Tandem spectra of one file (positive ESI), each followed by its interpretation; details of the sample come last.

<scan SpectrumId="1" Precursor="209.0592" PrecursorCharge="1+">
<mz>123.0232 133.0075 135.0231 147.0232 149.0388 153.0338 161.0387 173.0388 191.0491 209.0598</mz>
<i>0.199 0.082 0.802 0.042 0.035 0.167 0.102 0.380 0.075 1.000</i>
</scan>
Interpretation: Likely calcium adduct ion: CaC8H13N2O2+. This scan alone may not settle the call. Retention time: 0.8 min.

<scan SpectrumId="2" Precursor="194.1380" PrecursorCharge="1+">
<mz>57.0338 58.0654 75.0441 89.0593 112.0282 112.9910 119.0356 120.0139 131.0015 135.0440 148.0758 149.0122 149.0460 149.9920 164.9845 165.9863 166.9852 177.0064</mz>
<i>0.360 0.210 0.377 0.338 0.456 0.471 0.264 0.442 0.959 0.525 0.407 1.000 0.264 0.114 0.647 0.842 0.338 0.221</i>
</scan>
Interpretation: Best ion formula, uncertain: C8H20NO4+. Much of the strong signal is not assigned to this ion. Retention time: 0.8 min.

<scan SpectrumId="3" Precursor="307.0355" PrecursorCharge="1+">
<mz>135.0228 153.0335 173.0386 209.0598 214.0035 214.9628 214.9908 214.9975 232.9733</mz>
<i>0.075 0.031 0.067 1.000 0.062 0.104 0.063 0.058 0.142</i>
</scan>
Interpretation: Neutral losses: H3PO4 to 209.0598. Tentative formulas, best first: C15H12ClO5+, score 0.08. Retention time: 0.8 min.

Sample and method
Sample origin: Loxodonta africana
Instrument: Q Exactive
Method: LC-MS/MS, Q Exactive, DDA
Extract: 50% methanol
Material: feces
Title: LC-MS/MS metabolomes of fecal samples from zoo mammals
Tags: Feces
